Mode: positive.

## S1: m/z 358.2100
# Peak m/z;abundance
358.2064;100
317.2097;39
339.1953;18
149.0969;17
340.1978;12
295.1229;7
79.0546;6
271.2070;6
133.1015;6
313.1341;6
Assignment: Fragments with one fitting formula: 133.1015 C10H13+, 79.0546 C6H7+. Observed at 4.9 min.

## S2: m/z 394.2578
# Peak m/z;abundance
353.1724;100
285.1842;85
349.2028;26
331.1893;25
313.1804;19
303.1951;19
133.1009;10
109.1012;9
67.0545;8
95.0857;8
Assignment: Precursor loses C3H9NO2 to 303.1951. Fragments: 331.1893 C20H27O4+, 313.1804 C20H25O3+, 285.1842 C19H25O2+. C22H36NO5+; most likely C22H32O5 as [M+NH4]+. No structure assigned. Observed at 4.9 min.
Candidates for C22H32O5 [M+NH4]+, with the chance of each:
0.07 CCOC1C=C(CCC2(C)C(C)CCC3(C)C(C(=O)O)=CCCC32)C(=O)O1
0.04 CCOC1OC(=O)C2=C1C1(C)CCC3C(C)(C(=O)O)CCCC3(C)C1CC2 (in silico)
0.03 CCOC12CC3C(CCC4C(C)(C(=O)O)CCCC34C)C(C)C1=CC(=O)O2 (in silico)
0.86 none of these

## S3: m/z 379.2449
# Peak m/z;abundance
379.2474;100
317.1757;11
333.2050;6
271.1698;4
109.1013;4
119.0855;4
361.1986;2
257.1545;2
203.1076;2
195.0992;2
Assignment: Peaks explained: 119.0855 C9H11+, 109.1013 C8H13+. Tentative composition C20H36NaO5+. Observed at 4.9 min.

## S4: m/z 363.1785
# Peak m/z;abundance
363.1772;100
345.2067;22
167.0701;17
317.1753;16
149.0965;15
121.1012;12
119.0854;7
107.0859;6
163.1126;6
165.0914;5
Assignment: Fragments with one fitting formula: 165.0914 C10H13O2+, 149.0965 C10H13O+, 121.1012 C9H13+, 119.0854 C9H11+, 107.0859 C8H11+. Observed at 4.9 min.

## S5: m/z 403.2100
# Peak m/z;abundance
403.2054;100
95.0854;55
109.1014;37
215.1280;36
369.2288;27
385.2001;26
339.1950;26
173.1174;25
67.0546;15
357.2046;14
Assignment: Precursor loses H2O to 385.2001, CH2O2 to 357.2046, CH2O2 + H2O to 339.1950. Fragments with one fitting formula: 173.1174 C9H17O3+, 109.1014 C8H13+, 95.0854 C7H11+, 67.0546 C5H7+. Observed at 4.9 min.

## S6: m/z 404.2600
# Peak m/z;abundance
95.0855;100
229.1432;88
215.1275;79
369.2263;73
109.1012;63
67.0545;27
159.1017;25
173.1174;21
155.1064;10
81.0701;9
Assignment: Fragments with one fitting formula: 173.1174 C9H17O3+, 159.1017 C8H15O3+, 155.1064 C9H15O2+, 109.1012 C8H13+, 95.0855 C7H11+, 81.0701 C6H9+, 67.0545 C5H7+. Observed at 4.9 min.

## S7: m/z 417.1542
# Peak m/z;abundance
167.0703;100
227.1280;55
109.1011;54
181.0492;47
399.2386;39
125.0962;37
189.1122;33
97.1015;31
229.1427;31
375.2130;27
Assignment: Tentative composition C22H25O8+. This scan alone may not settle the call. Observed at 4.9 min.

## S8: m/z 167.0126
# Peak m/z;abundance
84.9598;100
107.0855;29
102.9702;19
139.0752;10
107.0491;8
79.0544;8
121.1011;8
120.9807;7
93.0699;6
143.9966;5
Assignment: Reads as calcium adduct ion (CaC5H7N2O2+). Observed at 5.0 min.

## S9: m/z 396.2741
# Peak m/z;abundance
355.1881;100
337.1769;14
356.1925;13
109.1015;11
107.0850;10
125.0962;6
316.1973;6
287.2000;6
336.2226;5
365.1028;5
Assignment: Fragment formulas: 109.1015 C8H13+, 107.0850 C8H11+. Tentative composition C22H38NO5+. Much of the strong signal is not assigned to this ion. Observed at 5.0 min.

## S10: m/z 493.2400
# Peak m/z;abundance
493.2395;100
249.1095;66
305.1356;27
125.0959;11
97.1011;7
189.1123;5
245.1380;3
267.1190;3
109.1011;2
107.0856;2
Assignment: Main product ions: 305.1356 C15H22NaO5+, 249.1095 C12H18NaO4+. C24H38NaO9+; most likely C24H38O9 as [M+Na]+. No structure assigned. Observed at 5.0 min.

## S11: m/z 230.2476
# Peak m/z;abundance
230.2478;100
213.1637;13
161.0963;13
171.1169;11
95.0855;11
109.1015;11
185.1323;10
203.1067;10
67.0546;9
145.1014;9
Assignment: The ion is C14H32NO+. This scan alone may not settle the call. Observed at 5.0 min.

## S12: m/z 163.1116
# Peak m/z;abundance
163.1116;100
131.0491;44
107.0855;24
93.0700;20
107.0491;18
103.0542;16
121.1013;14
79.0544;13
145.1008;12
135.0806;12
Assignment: Precursor loses H2O to 145.1008, C2H4 to 135.0806, C2H2O to 121.1013, C4H8 to 107.0491. Fragments: 107.0855 C8H11+, 107.0491 C7H7O+, 103.0542 C8H7+, 93.0700 C7H9+. The ion is C11H15O+. Observed at 5.0 min.

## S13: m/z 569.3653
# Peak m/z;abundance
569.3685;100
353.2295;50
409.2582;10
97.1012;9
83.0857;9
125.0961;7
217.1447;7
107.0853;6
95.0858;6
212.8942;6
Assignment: Fragments with one fitting formula: 125.0961 C8H13O+, 107.0853 C8H11+, 97.1012 C7H13+, 95.0858 C7H11+, 83.0857 C6H11+. Observed at 5.0 min.

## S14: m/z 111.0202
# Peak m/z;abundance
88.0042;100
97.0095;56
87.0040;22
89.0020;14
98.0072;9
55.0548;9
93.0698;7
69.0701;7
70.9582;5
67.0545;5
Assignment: No confident match or formula. Observed at 5.0 min.

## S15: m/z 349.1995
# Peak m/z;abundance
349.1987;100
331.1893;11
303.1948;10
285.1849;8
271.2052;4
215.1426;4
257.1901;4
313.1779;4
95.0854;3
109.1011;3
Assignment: Precursor loses H2O to 331.1893, 2 H2O to 313.1779, CH2O2 to 303.1948, CH2O2 + H2O to 285.1849. Tentative composition C18H30NaO5+. Another ion of the same compound would help confirm this. Observed at 5.0 min.

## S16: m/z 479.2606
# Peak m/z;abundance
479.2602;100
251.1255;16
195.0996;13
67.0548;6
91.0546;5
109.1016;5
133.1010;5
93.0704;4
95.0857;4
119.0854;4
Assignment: Fragment formulas: 251.1255 C12H20NaO4+, 195.0996 C9H16NaO3+, 133.1010 C10H13+, 109.1016 C8H13+, 91.0546 C7H7+, 67.0548 C5H7+. Tentative composition C24H40NaO8+. Observed at 5.0 min.

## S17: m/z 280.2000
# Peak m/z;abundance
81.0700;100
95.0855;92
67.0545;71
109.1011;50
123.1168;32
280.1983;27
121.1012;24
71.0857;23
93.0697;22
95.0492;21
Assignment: Fragments with one fitting formula: 123.1168 C9H15+, 121.1012 C9H13+, 109.1011 C8H13+, 95.0855 C7H11+, 93.0697 C7H9+, 81.0700 C6H9+, 71.0857 C5H11+, 67.0545 C5H7+. Observed at 5.1 min.

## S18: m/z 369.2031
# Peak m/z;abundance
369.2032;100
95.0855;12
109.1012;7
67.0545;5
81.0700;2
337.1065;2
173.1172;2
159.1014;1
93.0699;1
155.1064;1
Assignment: Tentative composition C21H30NaO4+. This scan alone may not settle the call. Observed at 5.1 min.

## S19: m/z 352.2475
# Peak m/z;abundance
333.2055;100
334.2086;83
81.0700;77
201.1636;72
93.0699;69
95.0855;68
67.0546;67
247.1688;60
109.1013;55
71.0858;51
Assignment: Fragments: 201.1636 C15H21+, 81.0700 C6H9+. C20H34NO4+; most likely C20H30O4 as [M+NH4]+. No structure assigned. Observed at 5.1 min.

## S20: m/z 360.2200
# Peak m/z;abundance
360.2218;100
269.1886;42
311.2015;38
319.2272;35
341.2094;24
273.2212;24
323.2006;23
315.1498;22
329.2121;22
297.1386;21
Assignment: Unknown. Observed at 5.1 min.

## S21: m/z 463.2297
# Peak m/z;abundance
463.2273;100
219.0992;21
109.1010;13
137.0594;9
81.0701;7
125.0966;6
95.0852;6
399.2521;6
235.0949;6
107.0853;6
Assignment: Fragments with one fitting formula: 125.0966 C8H13O+, 109.1010 C8H13+, 107.0853 C8H11+, 95.0852 C7H11+, 81.0701 C6H9+. Observed at 5.1 min.

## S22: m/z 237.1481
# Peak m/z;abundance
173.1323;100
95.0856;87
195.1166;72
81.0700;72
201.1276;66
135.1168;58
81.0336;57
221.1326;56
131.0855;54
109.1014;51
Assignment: Precursor loses 2 H2O to 201.1276, CH2O2 + H2O to 173.1323. Fragments: 201.1276 C14H17O+, 173.1323 C13H17+, 135.1168 C10H15+, 95.0856 C7H11+, 81.0700 C6H9+, 81.0336 C5H5O+. C14H21O3+; most likely C14H20O3 as [M+H]+. No structure assigned. Observed at 5.1 min.

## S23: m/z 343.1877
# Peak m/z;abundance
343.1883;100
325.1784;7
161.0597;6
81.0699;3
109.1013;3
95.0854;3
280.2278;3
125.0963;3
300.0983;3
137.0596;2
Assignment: Precursor loses H2O to 325.1784. Fragments: 325.1784 C19H26NaO3+, 161.0597 C10H9O2+. Tentative composition C19H28NaO4+. Observed at 5.1 min.

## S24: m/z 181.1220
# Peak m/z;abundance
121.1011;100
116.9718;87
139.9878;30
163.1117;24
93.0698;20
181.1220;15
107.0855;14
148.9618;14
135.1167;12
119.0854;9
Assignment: Precursor loses H2O to 163.1117, CH2O2 to 135.1167, C2H4O2 to 121.1011. Fragment formulas: 163.1117 C11H15O+, 121.1011 C9H13+, 107.0855 C8H11+, 93.0698 C7H9+. C11H17O2+; most likely C11H16O2 as [M+H]+. No structure assigned. Observed at 5.2 min.

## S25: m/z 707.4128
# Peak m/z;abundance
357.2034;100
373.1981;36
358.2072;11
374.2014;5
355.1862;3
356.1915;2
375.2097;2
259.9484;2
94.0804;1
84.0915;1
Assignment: Fragments: 373.1981 C20H30NaO5+, 357.2034 C20H30NaO4+. Tentative composition C40H60NaO9+. Observed at 5.2 min.

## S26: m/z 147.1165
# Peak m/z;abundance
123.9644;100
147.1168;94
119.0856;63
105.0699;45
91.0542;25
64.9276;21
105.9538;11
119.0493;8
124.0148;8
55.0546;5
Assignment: Precursor loses C2H4 to 119.0856, C3H6 to 105.0699, C4H8 to 91.0542. Fragments: 119.0856 C9H11+, 105.0699 C8H9+, 91.0542 C7H7+, 55.0546 C4H7+. Tentative composition C11H15+. Observed at 5.2 min.

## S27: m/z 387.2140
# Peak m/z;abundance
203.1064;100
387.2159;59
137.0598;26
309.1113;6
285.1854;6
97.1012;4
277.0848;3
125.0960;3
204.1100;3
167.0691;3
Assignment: Tentative composition C21H32NaO5+. Another ion of the same compound would help confirm this. Observed at 5.2 min.

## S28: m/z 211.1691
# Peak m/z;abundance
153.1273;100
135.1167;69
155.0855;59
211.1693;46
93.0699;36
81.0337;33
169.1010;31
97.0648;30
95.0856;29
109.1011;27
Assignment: Fragment formulas: 153.1273 C10H17O+, 135.1167 C10H15+, 93.0699 C7H9+. C13H23O2+; most likely C13H22O2 as [M+H]+. No structure assigned. Observed at 5.2 min.

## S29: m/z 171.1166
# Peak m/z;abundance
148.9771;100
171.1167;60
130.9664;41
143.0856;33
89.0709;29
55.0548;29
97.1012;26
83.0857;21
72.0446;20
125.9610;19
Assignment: Precursor loses C2H4 to 143.0856. The ion is C13H15+. This scan alone may not settle the call. Observed at 5.2 min.

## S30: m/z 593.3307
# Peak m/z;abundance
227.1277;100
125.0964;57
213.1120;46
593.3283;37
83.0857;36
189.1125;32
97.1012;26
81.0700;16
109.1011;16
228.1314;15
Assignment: Fragments with one fitting formula: 125.0964 C8H13O+, 109.1011 C8H13+, 97.1012 C7H13+, 83.0857 C6H11+, 81.0700 C6H9+. Observed at 5.2 min.

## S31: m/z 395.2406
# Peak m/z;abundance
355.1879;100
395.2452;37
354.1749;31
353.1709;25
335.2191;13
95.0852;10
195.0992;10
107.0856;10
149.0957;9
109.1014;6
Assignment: Precursor loses C2H4O2 to 335.2191. Fragments with one fitting formula: 149.0957 C10H13O+, 109.1014 C8H13+, 107.0856 C8H11+, 95.0852 C7H11+. Observed at 5.2 min.

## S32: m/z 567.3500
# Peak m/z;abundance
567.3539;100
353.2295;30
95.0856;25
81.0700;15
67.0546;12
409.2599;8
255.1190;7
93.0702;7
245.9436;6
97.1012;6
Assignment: Fragments with one fitting formula: 97.1012 C7H13+, 95.0856 C7H11+, 93.0702 C7H9+, 81.0700 C6H9+, 67.0546 C5H7+. Observed at 5.2 min.

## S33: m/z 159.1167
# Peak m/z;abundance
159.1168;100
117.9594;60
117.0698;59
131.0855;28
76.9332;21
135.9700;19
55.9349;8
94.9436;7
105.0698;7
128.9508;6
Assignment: Precursor loses C2H4 to 131.0855, C3H6 to 117.0698. Fragment formulas: 131.0855 C10H11+, 117.0698 C9H9+, 105.0698 C8H9+. The ion is C12H15+. Observed at 5.2 min.

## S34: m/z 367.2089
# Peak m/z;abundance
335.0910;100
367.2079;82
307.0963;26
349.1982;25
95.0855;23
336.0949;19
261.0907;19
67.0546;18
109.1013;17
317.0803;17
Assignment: Precursor loses H2O to 349.1982. Tentative composition C18H32NaO6+. The call may need more than this one scan. Observed at 5.2 min.

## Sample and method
Acquired on: Q Exactive
Preparation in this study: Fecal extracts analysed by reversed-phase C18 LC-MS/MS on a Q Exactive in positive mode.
Run type: medium control
Data set: ONR Primary - Rat - fecal
